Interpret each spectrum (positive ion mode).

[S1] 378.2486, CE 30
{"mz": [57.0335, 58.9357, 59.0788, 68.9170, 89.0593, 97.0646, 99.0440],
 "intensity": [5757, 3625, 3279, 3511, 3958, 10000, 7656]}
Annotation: Ion formula C18H36NO7+; adduct and structure open. This scan alone may not settle the call. Estimated probability 0.96. The spectrum may be mixed. tR 192 s.
Annotated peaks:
  99.0440 = C5H7O2+
  97.0646 = C6H9O+
  89.0593 = C4H9O2+
  57.0335 = C3H5O+

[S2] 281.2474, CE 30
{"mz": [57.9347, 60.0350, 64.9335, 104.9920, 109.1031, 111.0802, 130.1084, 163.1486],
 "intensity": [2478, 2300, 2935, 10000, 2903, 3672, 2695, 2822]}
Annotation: Best ion formula, uncertain: C18H33O2+. This scan alone may not settle the call. Some main peaks are unassigned, so the spectrum may be mixed. The spectrum may be mixed. tR 192 s.

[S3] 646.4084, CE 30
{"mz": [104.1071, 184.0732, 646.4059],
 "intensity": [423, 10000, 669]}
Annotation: Best ion formula, uncertain: C33H61NO9P+. tR 192 s.
Annotated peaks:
  646.4059 = precursor
  184.0732 = C5H15NO4P+
  104.1071 = C5H14NO+

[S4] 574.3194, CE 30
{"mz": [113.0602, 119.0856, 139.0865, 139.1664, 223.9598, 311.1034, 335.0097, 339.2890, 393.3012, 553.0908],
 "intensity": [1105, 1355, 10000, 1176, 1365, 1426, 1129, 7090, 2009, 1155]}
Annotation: Low-mass fragments fit 139.0865 C7H11N2O+, 119.0856 C9H11+. tR 192 s.

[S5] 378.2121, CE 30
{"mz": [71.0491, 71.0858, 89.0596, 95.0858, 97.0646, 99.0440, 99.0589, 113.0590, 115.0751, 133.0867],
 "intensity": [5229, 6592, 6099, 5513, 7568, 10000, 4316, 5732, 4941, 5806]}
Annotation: C17H32NO8+; most likely C17H28O8 as [M+NH4]+. No structure assigned. This scan alone may not settle the call. Estimated probability 0.86. tR 193 s.
Annotated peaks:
  133.0867 = C6H13O3+
  115.0751 = C6H11O2+
  113.0590 = C6H9O2+
  99.0440 = C5H7O2+
  97.0646 = C6H9O+
  95.0858 = C7H11+
  89.0596 = C4H9O2+
  71.0858 = C5H11+
  71.0491 = C4H7O+
Structure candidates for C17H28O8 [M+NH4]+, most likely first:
  C(OCC(COCC1CO1)(COCC1CO1)COCC1CO1)C1CO1: 0.34
  CCC(=O)OCC(COC(=O)CC)(COC(=O)CC)COC(=O)CC: 0.05
  none of these: 0.61

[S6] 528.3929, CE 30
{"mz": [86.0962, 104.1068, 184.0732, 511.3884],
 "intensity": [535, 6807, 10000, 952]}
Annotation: Low-mass fragments fit 104.1068 C5H14NO+, 86.0962 C5H12N+. tR 193 s.

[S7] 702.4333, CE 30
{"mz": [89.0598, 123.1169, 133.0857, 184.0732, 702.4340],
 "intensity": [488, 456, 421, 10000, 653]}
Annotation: A weak lead: PS 30:3, C36H64NO10P, [M+H]+. Estimated probability 0.54. The spectrum may be mixed. tR 193 s.
Annotated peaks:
  702.4340 = precursor
  184.0732 = C5H15NO4P+
  123.1169 = C9H15+

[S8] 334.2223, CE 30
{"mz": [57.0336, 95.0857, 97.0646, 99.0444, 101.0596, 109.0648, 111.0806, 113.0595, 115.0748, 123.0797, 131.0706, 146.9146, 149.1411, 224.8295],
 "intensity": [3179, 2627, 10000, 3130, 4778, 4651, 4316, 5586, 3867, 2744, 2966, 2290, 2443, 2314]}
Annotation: C16H32NO6+; most likely C16H28O6 as [M+NH4]+. No structure assigned. Estimated probability 0.74. The spectrum may be mixed. tR 193 s.
Annotated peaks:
  131.0706 = C6H11O3+
  123.0797 = C8H11O+
  115.0748 = C6H11O2+
  113.0595 = C6H9O2+
  111.0806 = C7H11O+
  109.0648 = C7H9O+
  101.0596 = C5H9O2+
  99.0444 = C5H7O2+
  97.0646 = C6H9O+
  95.0857 = C7H11+
  57.0336 = C3H5O+

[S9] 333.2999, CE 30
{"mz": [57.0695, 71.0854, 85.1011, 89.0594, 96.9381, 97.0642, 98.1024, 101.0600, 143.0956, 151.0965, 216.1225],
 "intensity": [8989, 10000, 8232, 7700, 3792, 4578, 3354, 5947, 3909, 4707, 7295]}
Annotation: Tentatively 2-[2-(2-tridecoxyethoxy)ethoxy]ethanol, CCCCCCCCCCCCCOCCOCCOCCO or a related isomer (C19H40O4, [M+H]+). Class: Organooxygen compounds. Estimated probability 0.58. The spectrum may be mixed. tR 193 s.
Annotated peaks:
  151.0965 = C6H15O4+
  101.0600 = C5H9O2+
  97.0642 = C6H9O+
  85.1011 = C6H13+
  71.0854 = C5H11+
  57.0695 = C4H9+
Structure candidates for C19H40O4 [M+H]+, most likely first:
  2-[2-(2-tridecoxyethoxy)ethoxy]ethanol, CCCCCCCCCCCCCOCCOCCOCCO: 0.58
  none of these: 0.42

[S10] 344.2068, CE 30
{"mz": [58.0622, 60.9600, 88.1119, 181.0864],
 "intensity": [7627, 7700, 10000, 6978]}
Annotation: Best ion formula, uncertain: C17H30NO6+. This scan alone may not settle the call. Estimated probability 0.87. The spectrum may be mixed. tR 193 s.
Annotated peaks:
  181.0864 = C10H13O3+
  88.1119 = C5H14N+

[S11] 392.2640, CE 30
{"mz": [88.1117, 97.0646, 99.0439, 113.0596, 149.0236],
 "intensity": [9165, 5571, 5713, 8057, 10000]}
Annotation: Best ion formula, uncertain: C19H38NO7+. This ion alone may not settle the call. Estimated probability 0.84. The spectrum may be mixed. tR 193 s.
Annotated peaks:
  149.0236 = C8H5O3+
  113.0596 = C6H9O2+
  99.0439 = C5H7O2+
  97.0646 = C6H9O+
  88.1117 = C5H14N+

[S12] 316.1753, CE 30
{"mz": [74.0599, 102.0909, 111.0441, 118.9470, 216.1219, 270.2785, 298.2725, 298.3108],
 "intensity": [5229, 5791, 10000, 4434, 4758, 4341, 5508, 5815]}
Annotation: Ion formula C15H26NO6+; adduct and structure open. This scan alone may not settle the call. Estimated probability 0.91. The spectrum may be mixed. tR 193 s.
Annotated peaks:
  216.1219 = C10H18NO4+
  111.0441 = C6H7O2+
  102.0909 = C5H12NO+
  74.0599 = C3H8NO+

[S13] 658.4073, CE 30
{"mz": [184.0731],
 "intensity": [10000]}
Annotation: A weak lead: PS O-28:4, C34H60NO9P, [M+H]+. Estimated probability 0.57. tR 193 s.
Annotated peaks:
  184.0731 = C5H15NO4P+

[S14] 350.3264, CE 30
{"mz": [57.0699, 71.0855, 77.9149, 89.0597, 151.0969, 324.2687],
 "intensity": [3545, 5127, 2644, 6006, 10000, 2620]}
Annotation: Tentatively 2-[2-(2-tridecoxyethoxy)ethoxy]ethanol, CCCCCCCCCCCCCOCCOCCOCCO or a related isomer (C19H40O4, [M+NH4]+). Class: Organooxygen compounds. Estimated probability 0.64. The spectrum may be mixed. tR 194 s.
Annotated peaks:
  151.0969 = C6H15O4+
  71.0855 = C5H11+
  57.0699 = C4H9+
Structure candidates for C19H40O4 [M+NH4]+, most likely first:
  2-[2-(2-tridecoxyethoxy)ethoxy]ethanol, CCCCCCCCCCCCCOCCOCCOCCO: 0.64
  2-[2-(2-tridecan-2-yloxyethoxy)ethoxy]ethanol, CCCCCCCCCCCC(C)OCCOCCOCCO: 0.04
  none of these: 0.32

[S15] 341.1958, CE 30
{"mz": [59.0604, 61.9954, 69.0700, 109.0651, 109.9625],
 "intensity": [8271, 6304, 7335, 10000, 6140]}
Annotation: Best ion formula, uncertain: C18H29O6+. This scan alone may not settle the call. The spectrum may be mixed. tR 194 s.

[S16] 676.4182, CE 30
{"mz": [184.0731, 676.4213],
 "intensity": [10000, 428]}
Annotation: Likely the lipid PC 26:3;O2 (C34H62NO10P, [M+H]+). Estimated probability 0.87. tR 194 s.
Annotated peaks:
  676.4213 = precursor
  184.0731 = C5H15NO4P+

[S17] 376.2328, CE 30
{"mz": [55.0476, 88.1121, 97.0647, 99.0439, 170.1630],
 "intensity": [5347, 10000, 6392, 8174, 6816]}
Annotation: Ion formula C18H34NO7+; adduct and structure open. This scan alone may not settle the call. Estimated probability 0.91. tR 194 s.
Annotated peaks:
  99.0439 = C5H7O2+
  97.0647 = C6H9O+
  88.1121 = C5H14N+

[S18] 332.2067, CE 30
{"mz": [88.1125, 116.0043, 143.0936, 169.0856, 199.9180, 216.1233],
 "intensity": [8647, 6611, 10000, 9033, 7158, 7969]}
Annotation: Ion formula C16H30NO6+; adduct and structure open. This scan alone may not settle the call. Estimated probability 0.92. The spectrum may be mixed. tR 195 s.
Annotated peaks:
  216.1233 = C10H18NO4+
  169.0856 = C9H13O3+
  88.1125 = C5H14N+

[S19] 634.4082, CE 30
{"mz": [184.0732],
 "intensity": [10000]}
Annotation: A weak lead: PC 24:2;O, C32H60NO9P, [M+H]+. Estimated probability 0.85. tR 195 s.
Annotated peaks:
  184.0732 = C5H15NO4P+

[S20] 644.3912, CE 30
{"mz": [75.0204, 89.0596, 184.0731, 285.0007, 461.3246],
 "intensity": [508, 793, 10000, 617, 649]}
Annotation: Best ion formula, uncertain: C33H59NO9P+. This ion alone may not settle the call. Estimated probability 0.55. tR 195 s.
Annotated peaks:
  461.3246 = C28H45O5+
  184.0731 = C5H15NO4P+

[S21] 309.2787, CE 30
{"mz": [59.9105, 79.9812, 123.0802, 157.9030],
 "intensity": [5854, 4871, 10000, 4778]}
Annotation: Best ion formula, uncertain: C20H37O2+. Some main peaks are unassigned, so the spectrum may be mixed. The spectrum may be mixed. tR 195 s.

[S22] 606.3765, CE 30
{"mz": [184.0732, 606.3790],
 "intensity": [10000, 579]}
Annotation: A weak lead: PC 22:2;O, C30H56NO9P, [M+H]+. Estimated probability 0.56. tR 196 s.
Annotated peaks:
  606.3790 = precursor
  184.0732 = C5H15NO4P+

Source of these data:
Organism or sample type: Caenorhabditis elegans
MS platform: Thermo Orbitrap ID-X Tribrid
Study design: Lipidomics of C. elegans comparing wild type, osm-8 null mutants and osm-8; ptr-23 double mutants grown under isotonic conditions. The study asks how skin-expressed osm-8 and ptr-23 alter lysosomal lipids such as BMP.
Method: positive mode lipidomics, C18
Material: whole worms (day 1 adults)
Time: day 1 adult
Medium: NGM plates with OP50, 51 mM NaCl
Genotype: osm-8(dr170) mutant
Title: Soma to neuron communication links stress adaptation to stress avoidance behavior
